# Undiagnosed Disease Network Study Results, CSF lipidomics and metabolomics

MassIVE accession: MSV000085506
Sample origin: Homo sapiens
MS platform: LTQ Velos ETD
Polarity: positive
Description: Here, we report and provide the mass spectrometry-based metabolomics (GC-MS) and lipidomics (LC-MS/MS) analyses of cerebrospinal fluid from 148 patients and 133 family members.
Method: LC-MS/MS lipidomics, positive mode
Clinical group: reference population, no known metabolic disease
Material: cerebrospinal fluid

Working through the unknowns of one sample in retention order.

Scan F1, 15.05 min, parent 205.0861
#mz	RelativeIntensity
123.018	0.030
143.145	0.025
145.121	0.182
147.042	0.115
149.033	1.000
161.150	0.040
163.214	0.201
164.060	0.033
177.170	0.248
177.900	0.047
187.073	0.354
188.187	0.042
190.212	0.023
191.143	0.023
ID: Best ion formula, uncertain: C12H13O3+. A better scan would help confirm this. Some main peaks are unassigned, so the spectrum may be mixed.

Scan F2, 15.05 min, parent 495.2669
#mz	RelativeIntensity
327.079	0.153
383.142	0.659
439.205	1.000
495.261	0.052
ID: [M+H]+ of C30H39O4P; best candidate, uncertain: tris(4-tert-butylphenyl) phosphate, CC(C)(C)c1ccc(OP(=O)(Oc2ccc(C(C)(C)C)cc2)Oc2ccc(C(C)(C)C)cc2)cc1. Confidence 0.53.
Peaks: 327.079 = C18H16O4P+ (loss of C12H24) | 383.142 = C22H24O4P+ (loss of C8H16) | 439.205 = C26H32O4P+ (loss of C4H8) | 495.261 = precursor
Possible structures for C30H39O4P [M+H]+ (probability): 53% tris(4-tert-butylphenyl) phosphate, CC(C)(C)c1ccc(OP(=O)(Oc2ccc(C(C)(C)C)cc2)Oc2ccc(C(C)(C)C)cc2)cc1 | 9% Tris(tert-butylphenyl) phosphate, CC(C)(C)c1ccccc1OP(=O)(Oc1ccccc1C(C)(C)C)Oc1ccccc1C(C)(C)C | 6% tris[4-(2-methylpropyl)phenyl] phosphate, CC(C)Cc1ccc(OP(=O)(Oc2ccc(CC(C)C)cc2)Oc2ccc(CC(C)C)cc2)cc1 | 32% something else

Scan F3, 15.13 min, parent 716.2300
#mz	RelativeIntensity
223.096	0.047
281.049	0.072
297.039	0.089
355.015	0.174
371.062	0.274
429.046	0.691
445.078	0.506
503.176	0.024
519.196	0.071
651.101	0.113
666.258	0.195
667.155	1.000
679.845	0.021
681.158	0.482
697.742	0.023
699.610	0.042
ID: Likely siloxane background ion. A better scan would help confirm this. Confidence 0.93.

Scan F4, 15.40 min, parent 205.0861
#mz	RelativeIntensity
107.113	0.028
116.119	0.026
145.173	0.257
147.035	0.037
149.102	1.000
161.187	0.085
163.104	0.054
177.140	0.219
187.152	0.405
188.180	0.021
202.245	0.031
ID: Best ion formula, uncertain: C12H13O3+. A better scan would help confirm this. Some main peaks are unassigned, so the spectrum may be mixed.

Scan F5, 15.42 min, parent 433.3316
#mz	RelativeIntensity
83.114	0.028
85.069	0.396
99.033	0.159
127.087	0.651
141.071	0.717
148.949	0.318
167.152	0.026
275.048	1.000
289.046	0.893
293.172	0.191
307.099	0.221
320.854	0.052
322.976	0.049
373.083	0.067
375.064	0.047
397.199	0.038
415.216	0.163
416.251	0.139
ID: Best ion formula, uncertain: C27H45O4+. A better scan would help confirm this. Some main peaks are unassigned, so the spectrum may be mixed.

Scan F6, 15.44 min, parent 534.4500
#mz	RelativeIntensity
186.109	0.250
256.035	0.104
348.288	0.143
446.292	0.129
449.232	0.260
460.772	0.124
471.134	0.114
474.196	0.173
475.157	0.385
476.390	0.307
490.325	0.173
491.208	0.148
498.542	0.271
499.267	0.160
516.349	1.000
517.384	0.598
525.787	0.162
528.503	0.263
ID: Best ion formula, uncertain: C33H60NO4+. A better scan would help confirm this. Some main peaks are unassigned, so the spectrum may be mixed.

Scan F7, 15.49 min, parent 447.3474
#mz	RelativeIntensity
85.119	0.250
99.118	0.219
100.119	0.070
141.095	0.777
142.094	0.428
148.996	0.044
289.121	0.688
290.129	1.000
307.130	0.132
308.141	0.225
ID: Best ion formula, uncertain: C28H47O4+. Some main peaks are unassigned, so the spectrum may be mixed.

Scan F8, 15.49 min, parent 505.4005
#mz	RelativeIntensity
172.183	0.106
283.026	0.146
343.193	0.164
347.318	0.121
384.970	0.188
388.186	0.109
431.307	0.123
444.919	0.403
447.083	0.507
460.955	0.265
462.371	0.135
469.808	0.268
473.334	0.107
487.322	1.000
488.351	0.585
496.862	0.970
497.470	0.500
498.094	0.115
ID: Best ion formula, uncertain: C30H53N2O4+. A better scan would help confirm this. Some main peaks are unassigned, so the spectrum may be mixed.

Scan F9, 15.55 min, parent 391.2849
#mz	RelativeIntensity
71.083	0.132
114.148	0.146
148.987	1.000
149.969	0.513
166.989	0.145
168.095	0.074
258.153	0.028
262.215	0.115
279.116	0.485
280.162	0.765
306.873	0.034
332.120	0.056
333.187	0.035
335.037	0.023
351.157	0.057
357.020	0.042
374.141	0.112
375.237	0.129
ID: Best ion formula, uncertain: C24H39O4+. A better scan would help confirm this. Some main peaks are unassigned, so the spectrum may be mixed.

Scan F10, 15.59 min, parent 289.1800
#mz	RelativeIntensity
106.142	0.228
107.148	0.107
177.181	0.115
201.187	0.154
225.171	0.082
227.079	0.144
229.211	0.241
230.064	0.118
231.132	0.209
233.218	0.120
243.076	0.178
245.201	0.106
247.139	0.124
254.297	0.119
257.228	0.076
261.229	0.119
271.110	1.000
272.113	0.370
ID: Best ion formula, uncertain: C18H25O3+. Some main peaks are unassigned, so the spectrum may be mixed.

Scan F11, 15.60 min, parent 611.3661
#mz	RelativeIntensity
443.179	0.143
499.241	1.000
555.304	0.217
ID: Best ion formula, uncertain: C40H52O3P+. Likely class: Benzene and substituted derivatives. Confidence 0.66.
Peaks: 443.179 = C28H28O3P+ (loss of C12H24) | 499.241 = C32H36O3P+ (loss of C8H16) | 555.304 = C36H44O3P+ (loss of C4H8)
Possible structures for C40H51O3P [M+H]+ (probability): 10% CC(C)(C)c1ccc(OP(Oc2ccc(-c3ccccc3)cc2)Oc2ccc(C(C)(C)C)cc2C(C)(C)C)c(C(C)(C)C)c1 (in silico) | 90% something else

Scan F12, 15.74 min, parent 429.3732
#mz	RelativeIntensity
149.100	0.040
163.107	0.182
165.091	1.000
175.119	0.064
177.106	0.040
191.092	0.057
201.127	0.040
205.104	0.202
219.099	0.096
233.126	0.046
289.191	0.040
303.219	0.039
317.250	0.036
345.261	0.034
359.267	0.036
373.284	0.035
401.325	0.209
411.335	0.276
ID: Best ion formula, uncertain: C29H49O2+. Confidence 0.82.
Peaks: 165.091 = C10H13O2+ | 201.127 = C14H17O+

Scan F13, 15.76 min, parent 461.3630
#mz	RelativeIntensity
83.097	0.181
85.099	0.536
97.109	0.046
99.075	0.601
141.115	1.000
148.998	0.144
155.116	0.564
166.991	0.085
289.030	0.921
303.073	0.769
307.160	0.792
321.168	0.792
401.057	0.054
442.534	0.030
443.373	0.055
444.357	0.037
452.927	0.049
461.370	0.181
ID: Best ion formula, uncertain: C29H49O4+. A better scan would help confirm this. Some main peaks are unassigned, so the spectrum may be mixed.

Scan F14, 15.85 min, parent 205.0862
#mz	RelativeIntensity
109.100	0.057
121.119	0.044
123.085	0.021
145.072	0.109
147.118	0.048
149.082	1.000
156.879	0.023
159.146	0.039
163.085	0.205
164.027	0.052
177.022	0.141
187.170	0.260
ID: Ion formula C12H13O3+; adduct and structure open. A better scan would help confirm this. Some main peaks are unassigned, so the spectrum may be mixed.

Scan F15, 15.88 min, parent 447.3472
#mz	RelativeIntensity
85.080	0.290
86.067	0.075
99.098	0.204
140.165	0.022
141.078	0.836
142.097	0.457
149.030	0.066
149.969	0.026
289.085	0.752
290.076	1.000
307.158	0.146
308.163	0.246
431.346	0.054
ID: Best ion formula, uncertain: C28H47O4+. A better scan would help confirm this. Some main peaks are unassigned, so the spectrum may be mixed.

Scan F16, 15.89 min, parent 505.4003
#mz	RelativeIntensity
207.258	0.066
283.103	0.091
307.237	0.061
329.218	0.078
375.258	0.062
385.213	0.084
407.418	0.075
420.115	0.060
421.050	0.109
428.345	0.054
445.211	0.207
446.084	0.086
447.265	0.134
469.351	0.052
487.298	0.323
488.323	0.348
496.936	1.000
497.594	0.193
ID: Best ion formula, uncertain: C30H53N2O4+. A better scan would help confirm this. Some main peaks are unassigned, so the spectrum may be mixed.

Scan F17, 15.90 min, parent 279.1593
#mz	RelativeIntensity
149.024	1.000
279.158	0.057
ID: Ion C16H23O4+, likely [M+H]+ of C16H22O4; structure open. Confidence 0.86.
Peaks: 149.024 = C8H5O3+ (loss of C8H18O) | 279.158 = precursor
Possible structures for C16H22O4 [M+H]+ (probability): 30% Dibutyl phthalate, CCCCOC(=O)c1ccccc1C(=O)OCCCC | 5% Diisobutyl phthalate, CC(C)COC(=O)c1ccccc1C(=O)OCC(C)C | 5% Octyl hydrogen phthalate, CCCCCCCCOC(=O)c1ccccc1C(=O)O | 60% something else

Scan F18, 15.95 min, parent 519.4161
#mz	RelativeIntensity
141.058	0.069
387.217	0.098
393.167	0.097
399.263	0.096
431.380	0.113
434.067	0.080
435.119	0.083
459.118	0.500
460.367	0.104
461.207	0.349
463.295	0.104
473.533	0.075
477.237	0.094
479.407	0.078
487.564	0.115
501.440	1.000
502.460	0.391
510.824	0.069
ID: Best ion formula, uncertain: C31H55N2O4+. A better scan would help confirm this. Some main peaks are unassigned, so the spectrum may be mixed.

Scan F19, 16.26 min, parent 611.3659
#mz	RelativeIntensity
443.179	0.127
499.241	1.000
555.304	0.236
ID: Best ion formula, uncertain: C40H52O3P+. Likely class: Benzene and substituted derivatives. Confidence 0.66.
Peaks: 443.179 = C28H28O3P+ (loss of C12H24) | 499.241 = C32H36O3P+ (loss of C8H16) | 555.304 = C36H44O3P+ (loss of C4H8)
Possible structures for C40H51O3P [M+H]+ (probability): 10% CC(C)(C)c1ccc(OP(Oc2ccc(-c3ccccc3)cc2)Oc2ccc(C(C)(C)C)cc2C(C)(C)C)c(C(C)(C)C)c1 (in silico) | 90% something else

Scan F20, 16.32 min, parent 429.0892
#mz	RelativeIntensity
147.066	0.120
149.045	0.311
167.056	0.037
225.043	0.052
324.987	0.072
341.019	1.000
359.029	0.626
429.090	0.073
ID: Likely siloxane background ion. Confidence 0.95.

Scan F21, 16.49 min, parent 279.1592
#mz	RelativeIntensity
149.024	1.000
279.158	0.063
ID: Ion C16H23O4+, likely [M+H]+ of C16H22O4; structure open. Confidence 0.86.
Peaks: 149.024 = C8H5O3+ (loss of C8H18O) | 279.158 = precursor
Possible structures for C16H22O4 [M+H]+ (probability): 30% Diisobutyl phthalate, CC(C)COC(=O)c1ccccc1C(=O)OCC(C)C | 5% Octyl hydrogen phthalate, CCCCCCCCOC(=O)c1ccccc1C(=O)O | 5% Dibutyl phthalate, CCCCOC(=O)c1ccccc1C(=O)OCCCC | 60% something else

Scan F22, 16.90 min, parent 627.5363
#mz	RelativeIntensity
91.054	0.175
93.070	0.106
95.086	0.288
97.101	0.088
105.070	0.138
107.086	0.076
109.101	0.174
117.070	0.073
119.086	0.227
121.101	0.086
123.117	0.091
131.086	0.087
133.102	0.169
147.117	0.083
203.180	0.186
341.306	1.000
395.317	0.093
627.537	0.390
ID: Best ion formula, uncertain: C41H71O4+.
Peaks: 91.054 = C7H7+ | 93.070 = C7H9+ | 95.086 = C7H11+ | 97.101 = C7H13+ | 105.070 = C8H9+ | 107.086 = C8H11+ | 109.101 = C8H13+ | 117.070 = C9H9+ | 119.086 = C9H11+ | 121.101 = C9H13+ | 123.117 = C9H15+ | 131.086 = C10H11+ | 133.102 = C10H13+ | 147.117 = C11H15+ | 203.180 = C15H23+ | 341.306 = C21H41O3+ | 395.317 = C24H43O4+ | 627.537 = precursor

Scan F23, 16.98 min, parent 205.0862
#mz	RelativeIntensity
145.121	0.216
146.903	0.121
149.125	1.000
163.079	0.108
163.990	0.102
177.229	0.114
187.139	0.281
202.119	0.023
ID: Best ion formula, uncertain: C12H13O3+. A better scan would help confirm this. Some main peaks are unassigned, so the spectrum may be mixed.

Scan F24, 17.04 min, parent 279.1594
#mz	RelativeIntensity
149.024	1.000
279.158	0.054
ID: Ion C16H23O4+, likely [M+H]+ of C16H22O4; structure open. Likely class: Benzene and substituted derivatives. A better scan would help confirm this. Confidence 0.79.
Peaks: 149.024 = C8H5O3+ (loss of C8H18O) | 279.158 = precursor
Possible structures for C16H22O4 [M+H]+ (probability): 31% Dibutyl phthalate, CCCCOC(=O)c1ccccc1C(=O)OCCCC | 7% Octyl hydrogen phthalate, CCCCCCCCOC(=O)c1ccccc1C(=O)O | 6% Diisobutyl phthalate, CC(C)COC(=O)c1ccccc1C(=O)OCC(C)C | 56% something else

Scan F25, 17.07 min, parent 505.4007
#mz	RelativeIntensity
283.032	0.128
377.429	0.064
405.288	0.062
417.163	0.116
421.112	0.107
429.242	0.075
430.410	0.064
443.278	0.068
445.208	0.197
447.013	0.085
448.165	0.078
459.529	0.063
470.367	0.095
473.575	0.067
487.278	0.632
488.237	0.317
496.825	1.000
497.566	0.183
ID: Best ion formula, uncertain: C30H53N2O4+. A better scan would help confirm this. Some main peaks are unassigned, so the spectrum may be mixed.
